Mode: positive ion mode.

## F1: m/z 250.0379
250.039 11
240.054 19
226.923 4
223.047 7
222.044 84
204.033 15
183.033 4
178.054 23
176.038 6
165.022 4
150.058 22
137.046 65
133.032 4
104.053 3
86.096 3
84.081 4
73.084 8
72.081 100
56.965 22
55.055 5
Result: Ion formula probably C8H12NO6S+. This ion alone may not settle the call. RT 0.6 min.
Assigned peaks: 55.055 C4H7+; 72.081 C4H10N+; 84.081 C5H10N+; 150.058 C5H12NO2S+ (loss of C3O4); 165.022 C5H9O4S+ (loss of C3H3NO2); 176.038 C6H10NO3S+ (loss of C2H2O3); 178.054 C6H12NO3S+ (loss of C2O3); 183.033 C5H11O5S+ (loss of C3HNO); 204.033 C7H10NO4S+ (loss of CH2O2); 222.044 C7H12NO5S+ (loss of CO); 250.039 C8H12NO6S+ precursor

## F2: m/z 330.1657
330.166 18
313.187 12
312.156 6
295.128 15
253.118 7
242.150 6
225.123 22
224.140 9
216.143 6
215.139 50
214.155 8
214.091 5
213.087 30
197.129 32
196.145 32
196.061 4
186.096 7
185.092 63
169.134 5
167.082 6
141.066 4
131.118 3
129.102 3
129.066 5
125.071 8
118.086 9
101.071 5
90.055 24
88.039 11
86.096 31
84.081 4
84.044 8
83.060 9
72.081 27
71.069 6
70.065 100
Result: [M+H]+ of C14H23N3O6; a weak lead is Asp-Pro-Val, CC(C)C(NC(=O)C1CCCN1C(=O)C(N)CC(=O)O)C(=O)O or something close to it. RT 0.6 min.
Assigned peaks: 70.065 C4H8N+; 72.081 C4H10N+; 83.060 C4H7N2+; 84.044 C4H6NO+; 86.096 C5H12N+; 88.039 C3H6NO2+; 90.055 C3H8NO2+; 101.071 C4H9N2O+; 118.086 C5H12NO2+; 125.071 C6H9N2O+; 129.066 C5H9N2O2+; 141.066 C6H9N2O2+; 167.082 C8H11N2O2+; 169.134 C9H17N2O+; 185.092 C8H13N2O3+; 196.061 C9H10NO4+; 196.145 C10H18N3O+; 197.129 C10H17N2O2+; 213.087 C9H13N2O4+; 214.155 C10H20N3O2+; 215.139 C10H19N2O3+; 224.140 C11H18N3O2+; 225.123 C11H17N2O3+; 242.150 C11H20N3O3+ (loss of C3H4O3); 253.118 C12H17N2O4+ (loss of C2H7NO2); 295.128 C14H19N2O5+ (loss of H2O + NH3); 312.156 C14H22N3O5+ (loss of H2O); 330.166 C14H24N3O6+ precursor
Structure candidates for C14H23N3O6 [M+H]+, most likely first: Asp-Pro-Val, CC(C)C(NC(=O)C1CCCN1C(=O)C(N)CC(=O)O)C(=O)O 63%; none of these 37%

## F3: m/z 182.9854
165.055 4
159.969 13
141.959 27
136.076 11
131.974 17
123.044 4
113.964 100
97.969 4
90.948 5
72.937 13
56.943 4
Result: Reads as inorganic or metal-containing ion. RT 0.6 min.

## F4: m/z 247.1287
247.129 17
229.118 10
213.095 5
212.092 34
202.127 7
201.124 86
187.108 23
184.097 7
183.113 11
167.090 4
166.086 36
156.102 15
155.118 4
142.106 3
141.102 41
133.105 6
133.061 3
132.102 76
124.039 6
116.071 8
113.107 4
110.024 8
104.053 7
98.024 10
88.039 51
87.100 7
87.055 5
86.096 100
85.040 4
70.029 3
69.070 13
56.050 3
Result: C10H19N2O5+; most likely C10H18N2O5 as [M+H]+. No structure assigned. Class: Carboxylic acids and derivatives. RT 0.6 min.
Assigned peaks: 69.070 C5H9+; 85.040 C3H5N2O+; 86.096 C5H12N+; 87.055 C3H7N2O+; 88.039 C3H6NO2+; 98.024 C4H4NO2+; 110.024 C5H4NO2+; 113.107 C6H13N2+; 116.071 C5H10NO2+; 124.039 C6H6NO2+; 132.102 C6H14NO2+; 141.102 C7H13N2O+; 155.118 C8H15N2O+ (loss of C2H4O4); 156.102 C8H14NO2+ (loss of C2H5NO3); 166.086 C9H12NO2+ (loss of CH7NO3); 183.113 C9H15N2O2+ (loss of CH2O2 + H2O); 184.097 C9H14NO3+ (loss of CH5NO2); 187.108 C8H15N2O3+ (loss of C2H4O2); 201.124 C9H17N2O3+ (loss of CH2O2); 212.092 C10H14NO4+ (loss of H2O + NH3); 229.118 C10H17N2O4+ (loss of H2O); 247.129 C10H19N2O5+ precursor
Structure candidates for C10H18N2O5 [M+H]+, most likely first: aspartylleucine, CC(C)CC(NC(=O)C(N)CC(=O)O)C(=O)O 30%; Asp-Ile, CCC(C)C(NC(=O)C(N)CC(=O)O)C(=O)O 23%; none of these 47%

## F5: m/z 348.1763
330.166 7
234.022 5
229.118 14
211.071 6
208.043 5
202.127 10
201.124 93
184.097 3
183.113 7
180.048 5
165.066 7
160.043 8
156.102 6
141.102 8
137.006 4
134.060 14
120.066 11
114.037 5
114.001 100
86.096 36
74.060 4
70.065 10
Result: C14H26N3O7+; most likely C14H25N3O7 as [M+H]+. No structure assigned. Class: Polypeptides. RT 0.6 min.
Assigned peaks: 70.065 C4H8N+; 86.096 C5H12N+; 120.066 C4H10NO3+; 134.060 C8H8NO+; 141.102 C7H13N2O+; 156.102 C8H14NO2+; 165.066 C8H9N2O2+; 183.113 C9H15N2O2+; 201.124 C9H17N2O3+; 229.118 C10H17N2O4+; 330.166 C14H24N3O6+ (loss of H2O)
Structure candidates for C14H25N3O7 [M+H]+, most likely first: Asp-Leu-Thr, CC(C)CC(NC(=O)C(N)CC(=O)O)C(=O)NC(C(=O)O)C(C)O 11%; Asp-Ile-Thr, CCC(C)C(NC(=O)C(N)CC(=O)O)C(=O)NC(C(=O)O)C(C)O 4%; none of these 85%

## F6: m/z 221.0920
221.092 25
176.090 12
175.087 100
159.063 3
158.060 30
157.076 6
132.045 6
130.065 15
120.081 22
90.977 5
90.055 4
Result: [M+H]+ of C11H12N2O3; best candidate, uncertain: Oxindolylalanine, NC(CC1C(=O)Nc2ccccc21)C(=O)O. RT 0.6 min.
Assigned peaks: 90.055 C3H8NO2+; 120.081 C8H10N+; 130.065 C9H8N+ (loss of C2H5NO3); 132.045 C8H6NO+ (loss of C3H7NO2); 157.076 C10H9N2+ (loss of CH2O2 + H2O); 158.060 C10H8NO+ (loss of CH5NO2); 175.087 C10H11N2O+ (loss of CH2O2); 221.092 C11H13N2O3+ precursor
Structure candidates for C11H12N2O3 [M+H]+, most likely first: Oxindolylalanine, NC(CC1C(=O)Nc2ccccc21)C(=O)O 63%; O=C(O)C1CC2c3ccccc3NOC2N1 4%; 2-(3-amino-2-oxo-3,4-dihydro-1H-quinolin-4-yl)acetic acid, NC1C(=O)Nc2ccccc2C1CC(=O)O 4%; O=C(O)C1CC2(O)c3ccccc3NC2N1 3%; none of these 26%

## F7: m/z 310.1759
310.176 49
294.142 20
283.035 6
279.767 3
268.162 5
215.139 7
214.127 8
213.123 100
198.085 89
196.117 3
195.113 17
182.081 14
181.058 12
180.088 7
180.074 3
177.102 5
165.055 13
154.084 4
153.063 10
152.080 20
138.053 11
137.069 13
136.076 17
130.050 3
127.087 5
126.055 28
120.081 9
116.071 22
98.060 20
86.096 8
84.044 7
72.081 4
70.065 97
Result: [M+H]+ of C15H23N3O4; a weak lead is Pro-Pro-Pro, O=C(O)C1CCCN1C(=O)C1CCCN1C(=O)C1CCCN1 or something close to it. A better scan would help confirm this. RT 0.6 min.
Assigned peaks: 70.065 C4H8N+; 72.081 C4H10N+; 84.044 C4H6NO+; 86.096 C5H12N+; 98.060 C5H8NO+; 116.071 C5H10NO2+; 120.081 C8H10N+; 126.055 C6H8NO2+; 127.087 C6H11N2O+; 136.076 C8H10NO+; 165.055 C9H9O3+; 177.102 C10H13N2O+; 182.081 C9H12NO3+; 195.113 C10H15N2O2+; 213.123 C10H17N2O3+ (loss of C5H7NO); 215.139 C10H19N2O3+ (loss of C5H5NO); 310.176 C15H24N3O4+ precursor
Structure candidates for C15H23N3O4 [M+H]+, most likely first: Pro-Pro-Pro, O=C(O)C1CCCN1C(=O)C1CCCN1C(=O)C1CCCN1 66%; none of these 34%

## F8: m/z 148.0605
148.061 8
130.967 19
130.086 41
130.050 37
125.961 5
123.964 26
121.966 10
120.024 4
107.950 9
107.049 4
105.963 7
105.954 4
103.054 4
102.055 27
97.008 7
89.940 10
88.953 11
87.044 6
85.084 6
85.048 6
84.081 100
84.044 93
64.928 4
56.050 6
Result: Best structure, with high confidence: glutamic acid, NC(CCC(=O)O)C(=O)O (C5H9NO4, [M+H]+). RT 0.7 min.

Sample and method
Sample origin: Homo sapiens
Acquired on: Q Exactive
Preparation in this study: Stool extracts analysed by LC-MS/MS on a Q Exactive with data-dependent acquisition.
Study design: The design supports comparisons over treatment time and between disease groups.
Material: feces
Clinical group: ulcerative colitis
Time: week 3
Project: Untargeted Metabolomics Samples UCSD
Tags: untargeted metabolomics, LCMS
